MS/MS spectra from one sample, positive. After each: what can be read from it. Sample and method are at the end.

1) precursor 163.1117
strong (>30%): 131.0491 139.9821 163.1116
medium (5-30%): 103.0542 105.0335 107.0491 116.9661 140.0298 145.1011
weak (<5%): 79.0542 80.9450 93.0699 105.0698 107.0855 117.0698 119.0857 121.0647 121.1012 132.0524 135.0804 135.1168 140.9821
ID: The ion is C11H15O+. Observed at 214 s.

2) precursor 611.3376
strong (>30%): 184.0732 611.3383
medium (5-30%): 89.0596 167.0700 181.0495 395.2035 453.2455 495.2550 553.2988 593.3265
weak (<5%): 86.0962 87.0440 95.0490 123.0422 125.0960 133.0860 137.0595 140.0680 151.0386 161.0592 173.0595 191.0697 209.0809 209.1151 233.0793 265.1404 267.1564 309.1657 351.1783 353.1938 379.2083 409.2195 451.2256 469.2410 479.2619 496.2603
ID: Mass differences fit H2O to 593.3265. Fragments with one fitting formula: 133.0860 C6H13O3+, 125.0960 C8H13O+, 95.0490 C6H7O+, 89.0596 C4H9O2+, 87.0440 C4H7O2+, 86.0962 C5H12N+. Observed at 256 s.

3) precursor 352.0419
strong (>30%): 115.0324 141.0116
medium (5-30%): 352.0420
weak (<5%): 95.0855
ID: Likely Meloxicam, Cc1cnc(NC(=O)C2=C(O)c3ccccc3S(=O)(=O)N2C)s1 (C14H13N3O4S2, [M+H]+). Likely class: Benzothiazines. Estimated probability 0.78. Observed at 323 s.
Possible structures for C14H13N3O4S2 [M+H]+ (probability): Meloxicam, Cc1cnc(NC(=O)C2=C(O)c3ccccc3S(=O)(=O)N2C)s1: 78%; CN1C(C(=O)N=c2sccn2C)=C(O)c2ccccc2S1(=O)=O (in silico): 3%; other: 19%
Assigned peaks: 352.0420 precursor; 141.0116 C5H5N2OS+; 115.0324 C4H7N2S+

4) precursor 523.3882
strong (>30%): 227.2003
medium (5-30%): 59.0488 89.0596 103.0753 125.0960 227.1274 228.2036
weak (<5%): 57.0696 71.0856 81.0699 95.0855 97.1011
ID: Candidate ion formulas, none certain: C33H51N2O3+ 0.11; C26H56N2O6P+ 0.08. Fragments with one fitting formula: 125.0960 C8H13O+, 103.0753 C5H11O2+, 89.0596 C4H9O2+, 59.0488 C3H7O+. Observed at 451 s.

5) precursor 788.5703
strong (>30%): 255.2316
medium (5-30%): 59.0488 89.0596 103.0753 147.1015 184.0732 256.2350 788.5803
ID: C39H82NO14+; most likely C39H78O14 as [M+NH4]+. No structure assigned. Estimated probability 0.79. Observed at 481 s.
Possible structures for C39H78O14 [M+NH4]+ (probability): CCCCCCCCCCCCCC(=O)OCCOCCOCCOCCOCCOCCOCCOCCOCCOCCOCCOCCOC (in silico): 19%; other: 81%
Assigned peaks: 788.5803 precursor; 255.2316 C16H31O2+; 184.0732 C9H12O4+•; 147.1015 C7H15O3+; 103.0753 C5H11O2+; 89.0596 C4H9O2+; 59.0488 C3H7O+

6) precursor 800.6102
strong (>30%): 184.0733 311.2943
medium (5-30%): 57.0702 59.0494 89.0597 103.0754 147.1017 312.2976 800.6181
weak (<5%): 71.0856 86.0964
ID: Fragments with one fitting formula: 147.1017 C7H15O3+, 103.0754 C5H11O2+, 89.0597 C4H9O2+, 59.0494 C3H7O+, 57.0702 C4H9+. Observed at 558 s.

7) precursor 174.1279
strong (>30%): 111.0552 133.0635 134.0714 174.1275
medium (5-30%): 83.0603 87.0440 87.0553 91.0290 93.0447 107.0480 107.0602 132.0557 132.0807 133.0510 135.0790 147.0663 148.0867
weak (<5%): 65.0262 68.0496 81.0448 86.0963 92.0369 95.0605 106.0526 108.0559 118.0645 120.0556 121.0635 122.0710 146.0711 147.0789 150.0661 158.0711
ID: Best ion formula, uncertain: C12H16N+. This spectrum alone may not be enough to confirm it. Some main peaks are unassigned, so the spectrum may be mixed. Observed at 650 s.

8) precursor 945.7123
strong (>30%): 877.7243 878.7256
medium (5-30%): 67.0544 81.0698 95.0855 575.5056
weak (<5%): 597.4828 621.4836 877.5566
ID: Fragments with one fitting formula: 95.0855 C7H11+, 81.0698 C6H9+, 67.0544 C5H7+. Observed at 718 s.

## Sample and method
Source given for the study: built environment
Acquired on: Q Exactive
Material: linoleum surface swab
Extract: 50% ethanol
Surface location: elevatorFloor
Method: C18 positive ESI Q Exactive Plus
Setting: office building
Dataset: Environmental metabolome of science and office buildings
Keywords: built environment
MassIVE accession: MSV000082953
